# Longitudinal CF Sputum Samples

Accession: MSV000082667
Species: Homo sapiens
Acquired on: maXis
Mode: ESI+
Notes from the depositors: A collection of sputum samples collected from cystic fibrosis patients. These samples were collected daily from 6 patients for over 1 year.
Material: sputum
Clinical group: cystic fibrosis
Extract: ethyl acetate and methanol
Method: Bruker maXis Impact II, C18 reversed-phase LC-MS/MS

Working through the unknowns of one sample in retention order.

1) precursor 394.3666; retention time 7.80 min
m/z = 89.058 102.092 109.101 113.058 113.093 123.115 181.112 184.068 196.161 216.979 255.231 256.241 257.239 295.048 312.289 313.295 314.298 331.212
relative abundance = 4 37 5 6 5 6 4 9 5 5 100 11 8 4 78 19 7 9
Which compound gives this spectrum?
Best ion formula, uncertain: C25H48NO2+. A better scan would help confirm this. Confidence 0.80.
Annotated peaks: m/z 102.092 C5H12NO+; m/z 109.101 C8H13+; m/z 255.231 C16H31O2+; m/z 312.289 C19H38NO2+ (loss of C6H10)

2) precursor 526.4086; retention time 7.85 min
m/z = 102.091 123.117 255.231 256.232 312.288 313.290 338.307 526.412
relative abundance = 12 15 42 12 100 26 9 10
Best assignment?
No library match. Formula candidates: C30H56NO6+ 0.72. Assuming C30H56NO6+: fragments: 312.288 C19H38NO2+, 255.231 C16H31O2+, 123.117 C9H15+.

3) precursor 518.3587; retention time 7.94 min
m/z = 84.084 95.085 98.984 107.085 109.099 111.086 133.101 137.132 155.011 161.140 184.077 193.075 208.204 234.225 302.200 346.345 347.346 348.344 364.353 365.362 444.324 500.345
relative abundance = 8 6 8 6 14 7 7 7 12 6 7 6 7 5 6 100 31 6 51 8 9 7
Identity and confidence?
Tentatively the lipid LPE O-22:3 (C27H52NO6P, [M+H]+). A better scan would help confirm this. Confidence 0.69.
Annotated peaks: m/z 95.085 C7H11+; m/z 98.984 H4O4P+; m/z 107.085 C8H11+; m/z 133.101 C10H13+; m/z 137.132 C10H17+; m/z 155.011 C3H8O5P+; m/z 346.345 C24H44N+; m/z 444.324 C24H47NO4P+ (loss of C3H6O2)

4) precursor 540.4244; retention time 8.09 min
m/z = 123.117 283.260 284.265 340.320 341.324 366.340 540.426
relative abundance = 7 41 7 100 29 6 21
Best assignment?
Best ion formula, uncertain: C31H58NO6+. A better scan would help confirm this. Confidence 0.81.
Annotated peaks: m/z 123.117 C9H15+; m/z 340.320 C21H42NO2+; m/z 540.426 C31H58NO6+ (precursor)

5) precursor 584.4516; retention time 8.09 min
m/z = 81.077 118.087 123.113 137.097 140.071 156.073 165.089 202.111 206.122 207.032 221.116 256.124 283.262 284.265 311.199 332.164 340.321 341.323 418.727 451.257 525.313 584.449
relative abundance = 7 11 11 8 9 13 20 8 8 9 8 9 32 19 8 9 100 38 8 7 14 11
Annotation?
Likely formula C33H61NO7 ([M+H]+, ion C33H62NO7+). Likely class: Fatty Acyls. A better scan would help confirm this. Confidence 0.85.
Annotated peaks: m/z 118.087 C5H12NO2+; m/z 137.097 C9H13O+; m/z 140.071 C7H10NO2+; m/z 221.116 C13H17O3+; m/z 283.262 C18H35O2+; m/z 311.199 C21H27O2+; m/z 340.321 C21H42NO2+; m/z 584.449 C33H62NO7+ (precursor)
Chance of each structure for C33H61NO7 [M+H]+: CCCCCCCCCCCCCCCC(=O)OCCN1C(C)(C)CC(OC(=O)CCC(=O)OCCO)CC1(C)C (in silico) 0.17; not listed 0.83

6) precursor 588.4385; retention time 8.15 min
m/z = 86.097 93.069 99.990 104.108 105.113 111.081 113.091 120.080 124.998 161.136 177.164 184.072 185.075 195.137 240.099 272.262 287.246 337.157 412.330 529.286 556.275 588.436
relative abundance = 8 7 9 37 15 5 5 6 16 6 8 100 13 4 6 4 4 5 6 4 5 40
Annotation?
The ion is C32H63NO6P+. A better scan would help confirm this. Confidence 0.96.
Annotated peaks: m/z 93.069 C7H9+; m/z 111.081 C7H11O+; m/z 120.080 C8H10N+; m/z 177.164 C13H21+; m/z 195.137 C12H19O2+; m/z 240.099 C8H19NO5P+; m/z 588.436 C32H63NO6P+ (precursor)

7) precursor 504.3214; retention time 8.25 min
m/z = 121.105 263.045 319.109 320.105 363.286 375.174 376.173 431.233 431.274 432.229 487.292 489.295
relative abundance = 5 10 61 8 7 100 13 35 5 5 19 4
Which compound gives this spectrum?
Best ion formula, uncertain: C29H47NO4P+. Another ion of the same compound would help confirm this.

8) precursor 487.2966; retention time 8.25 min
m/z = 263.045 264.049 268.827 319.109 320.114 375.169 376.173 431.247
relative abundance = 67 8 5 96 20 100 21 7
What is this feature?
Best ion formula, uncertain: C29H44O4P+.
